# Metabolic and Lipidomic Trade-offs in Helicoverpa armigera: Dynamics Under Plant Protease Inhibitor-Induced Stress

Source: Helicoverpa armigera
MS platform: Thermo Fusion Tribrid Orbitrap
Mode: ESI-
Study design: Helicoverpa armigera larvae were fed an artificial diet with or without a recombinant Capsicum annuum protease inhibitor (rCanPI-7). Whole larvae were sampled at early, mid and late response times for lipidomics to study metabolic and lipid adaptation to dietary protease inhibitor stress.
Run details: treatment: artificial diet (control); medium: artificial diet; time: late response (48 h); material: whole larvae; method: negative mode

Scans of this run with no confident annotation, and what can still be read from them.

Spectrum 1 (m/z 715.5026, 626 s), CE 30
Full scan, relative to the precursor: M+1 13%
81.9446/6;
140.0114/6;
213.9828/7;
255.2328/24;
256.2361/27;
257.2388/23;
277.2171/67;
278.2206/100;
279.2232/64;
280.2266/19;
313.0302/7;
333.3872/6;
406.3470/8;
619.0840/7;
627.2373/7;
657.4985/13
Formula candidates: C38H72N2O8P- (score 0.10, explains 78%).

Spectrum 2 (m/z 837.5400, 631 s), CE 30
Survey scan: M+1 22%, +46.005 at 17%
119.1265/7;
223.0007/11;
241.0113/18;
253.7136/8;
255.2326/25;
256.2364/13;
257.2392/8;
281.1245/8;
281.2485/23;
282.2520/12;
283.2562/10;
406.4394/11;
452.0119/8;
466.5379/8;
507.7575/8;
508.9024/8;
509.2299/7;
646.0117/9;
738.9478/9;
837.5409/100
Ion formula probably C43H80O13P-. What was isolated is the M+2 isotope of that ion.

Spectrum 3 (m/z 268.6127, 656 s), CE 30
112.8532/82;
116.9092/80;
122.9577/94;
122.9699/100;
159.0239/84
Reads as inorganic or metal-containing ion.

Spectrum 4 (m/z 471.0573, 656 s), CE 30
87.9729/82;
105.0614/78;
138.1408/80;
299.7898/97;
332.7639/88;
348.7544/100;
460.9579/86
Reads as inorganic or metal-containing ion.

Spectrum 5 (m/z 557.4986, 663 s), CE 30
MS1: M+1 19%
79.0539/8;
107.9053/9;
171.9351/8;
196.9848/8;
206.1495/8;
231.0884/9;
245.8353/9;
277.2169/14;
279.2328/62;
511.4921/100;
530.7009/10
The ion is C33H66NO5-. What was isolated is the M+1 isotope of that ion.

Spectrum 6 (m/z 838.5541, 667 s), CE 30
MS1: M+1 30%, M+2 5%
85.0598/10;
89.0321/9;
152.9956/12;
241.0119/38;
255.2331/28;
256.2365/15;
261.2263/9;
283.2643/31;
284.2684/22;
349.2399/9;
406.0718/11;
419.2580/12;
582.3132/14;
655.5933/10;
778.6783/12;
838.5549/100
Tentatively the lipid PI 34:0 (C43H83O13P, [M-H]-). What was isolated is the M+1 isotope of that ion.

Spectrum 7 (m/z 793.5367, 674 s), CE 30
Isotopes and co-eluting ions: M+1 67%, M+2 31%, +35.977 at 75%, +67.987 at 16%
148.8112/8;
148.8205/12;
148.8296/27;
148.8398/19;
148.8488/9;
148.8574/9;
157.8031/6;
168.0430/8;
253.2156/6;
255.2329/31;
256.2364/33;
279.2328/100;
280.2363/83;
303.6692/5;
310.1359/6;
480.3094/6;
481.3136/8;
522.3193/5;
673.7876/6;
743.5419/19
Ion formula probably C42H80ClNO8P-. What was isolated is the M+1 isotope of that ion.

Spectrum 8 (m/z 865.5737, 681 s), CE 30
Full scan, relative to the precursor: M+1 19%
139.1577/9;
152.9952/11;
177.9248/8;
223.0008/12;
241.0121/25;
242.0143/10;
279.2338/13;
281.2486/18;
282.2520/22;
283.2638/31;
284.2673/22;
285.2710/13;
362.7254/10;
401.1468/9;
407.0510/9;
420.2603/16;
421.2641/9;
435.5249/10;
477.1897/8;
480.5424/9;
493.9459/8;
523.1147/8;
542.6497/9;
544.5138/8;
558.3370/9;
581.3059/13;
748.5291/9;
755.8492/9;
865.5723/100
Probably PI 36:1, C45H85O13P, as [M-H]-. What was isolated is the M+2 isotope of that ion.

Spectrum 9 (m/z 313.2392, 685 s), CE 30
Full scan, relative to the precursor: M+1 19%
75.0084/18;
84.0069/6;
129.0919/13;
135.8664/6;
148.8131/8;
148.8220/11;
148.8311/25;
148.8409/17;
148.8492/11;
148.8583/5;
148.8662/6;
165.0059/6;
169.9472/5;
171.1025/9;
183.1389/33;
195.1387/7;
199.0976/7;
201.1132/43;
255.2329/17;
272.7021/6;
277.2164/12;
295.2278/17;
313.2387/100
Ion C18H33O4-, likely [M-H]- of C18H34O4; structure open. Likely class: Fatty Acyls.
Peak formulas, by exact mass: 313.2387 C18H33O4- precursor; 295.2278 C18H31O3- loss of H2O; 277.2164 C18H29O2- loss of 2 H2O; 255.2329 C16H31O2- loss of C2H2O2; 201.1132 C10H17O4- loss of C8H16; 199.0976 C10H15O4- loss of C8H18; 195.1387 C12H19O2- loss of C6H14O2; 183.1389 C11H19O2- loss of C7H14O2; 171.1025 C9H15O3- loss of C9H18O; 129.0919 C7H13O2- loss of C11H20O2; 75.0084 C2H3O3-

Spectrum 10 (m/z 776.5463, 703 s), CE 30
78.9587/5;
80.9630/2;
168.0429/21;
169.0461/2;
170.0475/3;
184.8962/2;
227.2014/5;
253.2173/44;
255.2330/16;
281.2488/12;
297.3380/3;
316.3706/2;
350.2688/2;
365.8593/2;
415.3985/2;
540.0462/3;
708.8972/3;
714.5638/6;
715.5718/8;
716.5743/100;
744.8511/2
Ion formula probably C41H79NO10P-. The spectrum may be mixed.

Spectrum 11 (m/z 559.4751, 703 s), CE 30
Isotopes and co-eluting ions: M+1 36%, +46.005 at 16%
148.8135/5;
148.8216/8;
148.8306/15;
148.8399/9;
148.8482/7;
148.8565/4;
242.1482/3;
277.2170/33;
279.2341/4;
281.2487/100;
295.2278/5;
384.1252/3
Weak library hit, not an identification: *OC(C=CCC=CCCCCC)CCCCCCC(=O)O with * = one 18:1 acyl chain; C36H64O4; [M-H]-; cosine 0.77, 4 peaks. Formula candidates: C36H63O4- (score 0.68, explains 50%). The first would be C36H64O4 as [M-H]-. Assuming C36H63O4-: assigned ions: 295.2278 C18H31O3-, 281.2487 C18H33O2-, 277.2170 C18H29O2-.

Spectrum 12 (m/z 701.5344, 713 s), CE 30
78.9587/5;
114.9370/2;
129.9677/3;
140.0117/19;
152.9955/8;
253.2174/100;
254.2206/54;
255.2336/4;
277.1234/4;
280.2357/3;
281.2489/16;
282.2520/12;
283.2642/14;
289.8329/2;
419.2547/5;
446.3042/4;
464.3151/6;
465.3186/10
Probably PE O-34:2, C39H76NO7P, as [M-H]-. What was isolated is the M+1 isotope of that ion.

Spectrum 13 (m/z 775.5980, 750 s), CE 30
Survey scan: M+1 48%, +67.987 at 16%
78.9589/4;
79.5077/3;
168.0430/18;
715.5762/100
[M+HCOO]- of SM 36:1;O2, C41H83N2O6P.
Peak formulas, by exact mass: 715.5762 C40H80N2O6P- loss of C2H4O2; 168.0430 C4H11NO4P-; 78.9589 O3P-

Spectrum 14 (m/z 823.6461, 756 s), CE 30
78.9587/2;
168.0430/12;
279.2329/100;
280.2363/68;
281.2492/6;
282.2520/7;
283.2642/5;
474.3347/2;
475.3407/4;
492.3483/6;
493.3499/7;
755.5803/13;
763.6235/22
Tentatively the lipid SM 38:0;O3 (C43H89N2O7P, [M+HCOO]-). What was isolated is the M+2 isotope of that ion. The spectrum may be mixed.

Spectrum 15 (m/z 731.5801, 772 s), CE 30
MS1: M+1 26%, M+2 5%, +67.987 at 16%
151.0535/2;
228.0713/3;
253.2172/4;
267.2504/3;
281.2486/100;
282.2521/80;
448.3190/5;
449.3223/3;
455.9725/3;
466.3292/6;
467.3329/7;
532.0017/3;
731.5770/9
Probably PE O-36:1, C41H82NO7P, as [M-H]-. What was isolated is the M+1 isotope of that ion.

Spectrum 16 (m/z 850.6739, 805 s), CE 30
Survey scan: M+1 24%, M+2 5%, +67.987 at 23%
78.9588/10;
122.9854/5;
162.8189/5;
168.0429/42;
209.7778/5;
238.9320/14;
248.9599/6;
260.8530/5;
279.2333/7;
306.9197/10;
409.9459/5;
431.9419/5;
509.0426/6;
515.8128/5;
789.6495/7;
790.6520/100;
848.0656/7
Probably SM 40:0;O3, C45H93N2O7P, as [M+HCOO]-. What was isolated is the M+1 isotope of that ion.
